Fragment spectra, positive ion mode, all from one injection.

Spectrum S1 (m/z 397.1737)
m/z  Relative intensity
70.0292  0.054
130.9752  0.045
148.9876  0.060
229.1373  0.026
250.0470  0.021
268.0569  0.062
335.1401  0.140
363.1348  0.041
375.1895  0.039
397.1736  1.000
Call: Tentative composition C20H26N2NaO5+. A better scan would help confirm this. Retention time: 4.6 min.

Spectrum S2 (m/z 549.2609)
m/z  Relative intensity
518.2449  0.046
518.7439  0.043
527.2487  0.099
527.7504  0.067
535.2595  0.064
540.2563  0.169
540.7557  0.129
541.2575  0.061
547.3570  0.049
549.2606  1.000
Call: Formula: undetermined. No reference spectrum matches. Retention time: 4.4 min.

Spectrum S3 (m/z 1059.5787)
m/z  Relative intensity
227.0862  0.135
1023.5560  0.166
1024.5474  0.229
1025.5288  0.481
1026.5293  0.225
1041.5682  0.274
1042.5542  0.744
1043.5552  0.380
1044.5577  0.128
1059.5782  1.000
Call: Precursor loses H2O to 1041.5682, 2 H2O to 1023.5560. Formula: undetermined. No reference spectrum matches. Retention time: 4.4 min.

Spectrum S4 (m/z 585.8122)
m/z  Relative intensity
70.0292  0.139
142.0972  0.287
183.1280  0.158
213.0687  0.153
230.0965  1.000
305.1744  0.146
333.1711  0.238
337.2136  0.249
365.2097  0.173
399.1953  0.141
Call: Low-mass fragments fit 142.0972 C6H12N3O+, 70.0292 C3H4NO+. Formula: undetermined. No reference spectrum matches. Retention time: 3.3 min.

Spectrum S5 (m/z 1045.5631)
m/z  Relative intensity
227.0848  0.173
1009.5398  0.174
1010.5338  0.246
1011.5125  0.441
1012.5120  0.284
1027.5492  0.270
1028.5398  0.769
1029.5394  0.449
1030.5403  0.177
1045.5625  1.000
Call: Precursor loses H2O to 1027.5492, 2 H2O to 1009.5398. Formula: undetermined. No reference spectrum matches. Retention time: 4.3 min.

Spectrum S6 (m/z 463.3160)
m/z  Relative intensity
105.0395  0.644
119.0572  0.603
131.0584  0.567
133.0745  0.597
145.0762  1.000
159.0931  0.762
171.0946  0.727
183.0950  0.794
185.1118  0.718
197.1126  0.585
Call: Low-mass fragments fit 145.0762 C9H9N2+. Formula: undetermined. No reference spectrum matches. Retention time: 4.7 min.

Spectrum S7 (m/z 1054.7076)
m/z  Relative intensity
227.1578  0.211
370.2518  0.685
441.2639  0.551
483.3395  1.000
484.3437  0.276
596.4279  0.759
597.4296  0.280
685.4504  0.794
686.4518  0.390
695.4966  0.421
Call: Formula: undetermined. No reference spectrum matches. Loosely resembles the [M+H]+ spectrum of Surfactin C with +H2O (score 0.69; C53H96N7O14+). Retention time: 5.8 min.

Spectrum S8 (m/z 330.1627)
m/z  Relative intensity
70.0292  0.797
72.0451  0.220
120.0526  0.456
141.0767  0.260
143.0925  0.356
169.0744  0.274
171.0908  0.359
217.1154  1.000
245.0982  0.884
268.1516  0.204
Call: Low-mass fragments fit 143.0925 C5H11N4O+, 141.0767 C5H9N4O+, 70.0292 C3H4NO+. Formula: undetermined. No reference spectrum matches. Retention time: 2.9 min.

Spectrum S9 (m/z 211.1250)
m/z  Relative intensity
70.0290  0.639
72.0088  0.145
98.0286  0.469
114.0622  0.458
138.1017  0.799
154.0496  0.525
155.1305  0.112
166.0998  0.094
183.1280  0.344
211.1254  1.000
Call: Formula: undetermined. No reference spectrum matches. Retention time: 2.7 min.

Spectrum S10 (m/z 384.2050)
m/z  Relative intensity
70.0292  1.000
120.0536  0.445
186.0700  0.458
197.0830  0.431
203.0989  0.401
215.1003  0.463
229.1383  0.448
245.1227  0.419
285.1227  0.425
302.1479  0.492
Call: Low-mass fragments fit 70.0292 C3H4NO+. Formula: undetermined. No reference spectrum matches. Retention time: 3.5 min.

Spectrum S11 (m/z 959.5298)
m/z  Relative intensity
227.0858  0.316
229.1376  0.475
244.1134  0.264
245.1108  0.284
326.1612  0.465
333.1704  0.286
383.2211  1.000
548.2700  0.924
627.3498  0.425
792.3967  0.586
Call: Formula: undetermined. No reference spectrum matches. Retention time: 3.5 min.

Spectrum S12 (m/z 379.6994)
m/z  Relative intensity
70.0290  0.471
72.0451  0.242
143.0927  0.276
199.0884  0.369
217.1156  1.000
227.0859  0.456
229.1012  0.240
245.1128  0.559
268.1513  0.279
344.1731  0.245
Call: Low-mass fragments fit 143.0927 C5H11N4O+, 70.0290 C3H4NO+. Formula: undetermined. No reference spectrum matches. Retention time: 3.1 min.

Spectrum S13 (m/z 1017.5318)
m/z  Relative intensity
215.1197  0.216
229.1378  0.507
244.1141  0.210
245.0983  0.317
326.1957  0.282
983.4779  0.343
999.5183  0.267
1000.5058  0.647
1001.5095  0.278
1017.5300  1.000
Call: Precursor loses NH3 to 1000.5058, H2O to 999.5183. Formula: undetermined. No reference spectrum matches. Retention time: 3.9 min.

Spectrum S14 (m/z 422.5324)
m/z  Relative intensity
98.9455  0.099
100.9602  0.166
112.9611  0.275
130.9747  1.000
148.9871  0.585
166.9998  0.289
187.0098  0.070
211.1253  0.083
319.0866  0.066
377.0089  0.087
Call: Reads as inorganic or metal-containing ion. Retention time: 5.0 min.

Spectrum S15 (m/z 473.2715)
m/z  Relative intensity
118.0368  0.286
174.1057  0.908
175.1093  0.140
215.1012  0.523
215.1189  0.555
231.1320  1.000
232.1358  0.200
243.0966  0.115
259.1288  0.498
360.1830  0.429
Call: Formula: undetermined. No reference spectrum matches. Retention time: 3.6 min.

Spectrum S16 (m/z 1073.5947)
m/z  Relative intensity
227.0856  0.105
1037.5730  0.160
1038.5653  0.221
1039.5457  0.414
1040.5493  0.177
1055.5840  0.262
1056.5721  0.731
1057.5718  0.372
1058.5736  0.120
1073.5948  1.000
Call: Precursor loses H2O to 1055.5840, 2 H2O to 1037.5730. Formula: undetermined. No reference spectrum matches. Retention time: 4.5 min.

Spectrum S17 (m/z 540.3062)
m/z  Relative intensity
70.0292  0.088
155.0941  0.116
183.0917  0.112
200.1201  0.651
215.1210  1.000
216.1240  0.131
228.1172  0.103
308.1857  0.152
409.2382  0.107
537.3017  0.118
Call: Low-mass fragments fit 70.0292 C3H4NO+. Formula: undetermined. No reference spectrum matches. Retention time: 3.0 min.

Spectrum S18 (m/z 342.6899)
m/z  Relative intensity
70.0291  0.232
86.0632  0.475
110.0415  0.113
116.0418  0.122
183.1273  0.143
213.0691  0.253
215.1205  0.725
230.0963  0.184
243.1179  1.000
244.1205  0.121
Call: Low-mass fragments fit 70.0291 C3H4NO+. Formula: undetermined. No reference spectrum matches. Retention time: 2.9 min.

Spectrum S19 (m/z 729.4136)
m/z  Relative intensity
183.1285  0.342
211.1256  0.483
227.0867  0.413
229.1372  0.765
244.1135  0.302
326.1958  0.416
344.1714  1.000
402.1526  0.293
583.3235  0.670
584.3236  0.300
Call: Formula: undetermined. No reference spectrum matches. Retention time: 3.8 min.

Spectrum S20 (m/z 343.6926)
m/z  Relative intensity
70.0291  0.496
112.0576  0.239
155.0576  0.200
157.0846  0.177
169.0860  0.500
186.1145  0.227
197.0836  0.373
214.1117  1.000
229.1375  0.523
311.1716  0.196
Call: Low-mass fragments fit 70.0291 C3H4NO+. Formula: undetermined. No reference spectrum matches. Retention time: 2.9 min.

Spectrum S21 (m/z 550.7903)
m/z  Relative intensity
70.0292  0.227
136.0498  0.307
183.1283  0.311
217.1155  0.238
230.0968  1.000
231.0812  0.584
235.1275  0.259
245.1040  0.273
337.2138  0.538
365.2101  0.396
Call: Low-mass fragments fit 70.0292 C3H4NO+. Formula: undetermined. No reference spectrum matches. Retention time: 3.3 min.

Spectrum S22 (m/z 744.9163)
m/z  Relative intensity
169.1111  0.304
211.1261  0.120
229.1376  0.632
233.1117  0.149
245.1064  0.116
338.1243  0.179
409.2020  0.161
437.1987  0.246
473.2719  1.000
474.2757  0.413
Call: Formula: undetermined. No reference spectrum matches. Retention time: 3.6 min.

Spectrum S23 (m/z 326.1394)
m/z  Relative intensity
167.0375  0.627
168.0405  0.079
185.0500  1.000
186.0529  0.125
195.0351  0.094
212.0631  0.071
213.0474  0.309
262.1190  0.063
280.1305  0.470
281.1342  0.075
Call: C19H20NO4+; most likely C19H19NO4 as [M+H]+. No structure assigned. Much of the strong signal is not assigned to this ion. Retention time: 4.6 min.

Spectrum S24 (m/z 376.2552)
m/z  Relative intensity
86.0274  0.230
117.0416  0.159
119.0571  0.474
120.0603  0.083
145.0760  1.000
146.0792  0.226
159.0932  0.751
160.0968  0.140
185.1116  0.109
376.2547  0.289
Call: Low-mass fragments fit 145.0760 C9H9N2+. Formula: undetermined. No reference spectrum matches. Retention time: 5.7 min.

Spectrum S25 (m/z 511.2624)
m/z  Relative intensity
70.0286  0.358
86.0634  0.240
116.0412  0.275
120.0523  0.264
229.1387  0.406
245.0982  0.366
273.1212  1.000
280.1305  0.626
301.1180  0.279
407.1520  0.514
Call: Low-mass fragments fit 70.0286 C3H4NO+. Formula: undetermined. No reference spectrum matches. Retention time: 4.0 min.

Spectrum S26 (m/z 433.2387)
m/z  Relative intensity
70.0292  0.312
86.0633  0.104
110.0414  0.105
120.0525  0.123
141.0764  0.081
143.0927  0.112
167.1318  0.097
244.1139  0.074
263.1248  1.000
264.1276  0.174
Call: Low-mass fragments fit 143.0927 C5H11N4O+, 70.0292 C3H4NO+. Formula: undetermined. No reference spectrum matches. Retention time: 2.8 min.

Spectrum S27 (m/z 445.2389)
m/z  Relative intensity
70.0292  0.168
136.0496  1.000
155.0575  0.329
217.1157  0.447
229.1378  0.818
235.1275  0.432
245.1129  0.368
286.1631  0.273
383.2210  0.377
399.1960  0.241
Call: Likely magnesium adduct ion: MgC17H38N2O8Na+. Retention time: 3.4 min.

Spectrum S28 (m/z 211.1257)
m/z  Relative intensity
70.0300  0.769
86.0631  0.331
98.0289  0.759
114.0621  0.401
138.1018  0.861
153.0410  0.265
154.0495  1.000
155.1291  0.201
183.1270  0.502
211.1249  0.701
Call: Formula: undetermined. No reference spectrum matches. Retention time: 4.7 min.

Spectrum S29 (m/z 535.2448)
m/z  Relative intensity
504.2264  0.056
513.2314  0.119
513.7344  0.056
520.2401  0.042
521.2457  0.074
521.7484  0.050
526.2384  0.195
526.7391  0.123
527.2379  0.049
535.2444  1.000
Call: Formula: undetermined. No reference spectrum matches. Retention time: 4.1 min.

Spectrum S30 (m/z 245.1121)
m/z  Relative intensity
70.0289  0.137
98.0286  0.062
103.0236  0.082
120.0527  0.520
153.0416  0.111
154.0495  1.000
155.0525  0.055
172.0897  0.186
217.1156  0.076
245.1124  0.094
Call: Precursor loses C3H9NO2 to 154.0495. Low-mass fragments fit 154.0495 C7H8NO3+, 70.0289 C3H4NO+. Formula: undetermined. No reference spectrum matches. Retention time: 2.8 min.

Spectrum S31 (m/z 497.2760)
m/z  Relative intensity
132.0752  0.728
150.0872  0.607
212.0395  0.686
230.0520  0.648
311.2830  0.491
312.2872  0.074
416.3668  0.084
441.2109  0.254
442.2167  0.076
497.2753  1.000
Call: Tentative composition C27H37N4O5+. A better scan would help confirm this. Retention time: 5.7 min.

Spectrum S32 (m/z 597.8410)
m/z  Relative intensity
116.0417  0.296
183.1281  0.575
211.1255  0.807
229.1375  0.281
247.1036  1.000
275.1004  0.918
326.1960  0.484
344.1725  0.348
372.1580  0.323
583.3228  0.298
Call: Formula: undetermined. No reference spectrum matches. Retention time: 3.6 min.

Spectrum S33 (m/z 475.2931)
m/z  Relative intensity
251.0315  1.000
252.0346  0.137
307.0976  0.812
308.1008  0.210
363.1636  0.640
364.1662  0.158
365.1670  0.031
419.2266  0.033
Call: Tentative composition C26H35N8O+. This ion alone may not settle the call. Much of the strong signal is not assigned to this ion. Retention time: 5.7 min.

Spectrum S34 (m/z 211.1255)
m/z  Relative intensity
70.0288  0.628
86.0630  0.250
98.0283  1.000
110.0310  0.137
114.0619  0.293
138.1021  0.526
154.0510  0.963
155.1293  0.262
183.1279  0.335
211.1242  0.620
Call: Formula: undetermined. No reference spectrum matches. Retention time: 5.3 min.

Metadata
Organism listed for the study: Skin microbe isolates
Instrument: impact HD
Sample: setting: human skin isolate; material: culture extract of skin isolate; medium: TSB; extract: SPE HLB, 100% MeOH elution
Data set: Human Skin Microbiome Isolates
